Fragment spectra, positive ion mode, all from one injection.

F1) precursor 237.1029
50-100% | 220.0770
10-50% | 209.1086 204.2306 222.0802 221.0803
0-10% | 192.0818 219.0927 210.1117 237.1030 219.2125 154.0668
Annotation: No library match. Formula: undetermined. Retention time: 6.3 min.

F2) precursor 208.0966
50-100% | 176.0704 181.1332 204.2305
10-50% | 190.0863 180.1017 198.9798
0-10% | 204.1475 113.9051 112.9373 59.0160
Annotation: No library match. Formula: undetermined. Retention time: 5.6 min.

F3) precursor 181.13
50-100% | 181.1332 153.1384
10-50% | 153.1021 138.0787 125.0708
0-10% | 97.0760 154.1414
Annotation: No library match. Formula: undetermined. Retention time: 9.8 min.

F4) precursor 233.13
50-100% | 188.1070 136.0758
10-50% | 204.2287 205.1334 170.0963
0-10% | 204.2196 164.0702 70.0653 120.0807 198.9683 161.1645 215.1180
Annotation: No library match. Formula: undetermined. Fragments with one fitting formula: 170.0963 C12H12N+, 136.0758 C8H10NO+, 120.0807 C8H10N+, 70.0653 C4H8N+. Commonly read as 136.0758 (tyrosine immonium), though other structures fit. Retention time: 3.8 min.

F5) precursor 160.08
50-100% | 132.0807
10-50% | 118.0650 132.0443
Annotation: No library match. Formula: undetermined. Retention time: 6.5 min.

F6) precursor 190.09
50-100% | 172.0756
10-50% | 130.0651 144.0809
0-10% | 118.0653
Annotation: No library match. Formula: undetermined. Retention time: 11.8 min.

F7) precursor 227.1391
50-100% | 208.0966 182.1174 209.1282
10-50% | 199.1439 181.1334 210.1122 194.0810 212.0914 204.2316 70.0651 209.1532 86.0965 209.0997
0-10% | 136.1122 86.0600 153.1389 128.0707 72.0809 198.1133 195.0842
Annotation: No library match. Formula: undetermined. Fragments with one fitting formula: 153.1389 C9H17N2+, 136.1122 C9H14N+, 128.0707 C6H10NO2+, 86.0965 C5H12N+, 86.0600 C4H8NO+, 70.0651 C4H8N+. Commonly read as 70.0651 (proline immonium), though other structures fit. Retention time: 5.6 min.

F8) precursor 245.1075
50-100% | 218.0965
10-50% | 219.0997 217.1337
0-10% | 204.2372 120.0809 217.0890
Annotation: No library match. Formula: undetermined. Fragments with one fitting formula: 120.0809 C8H10N+. Retention time: 11.3 min.

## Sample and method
Species named by the depositors: Bacteria
MS platform: LTQ Orbitrap
Method: LTQ Orbitrap positive mode
Strain: isolate KP111
Medium: ISP-2 broth with sea salt
Material: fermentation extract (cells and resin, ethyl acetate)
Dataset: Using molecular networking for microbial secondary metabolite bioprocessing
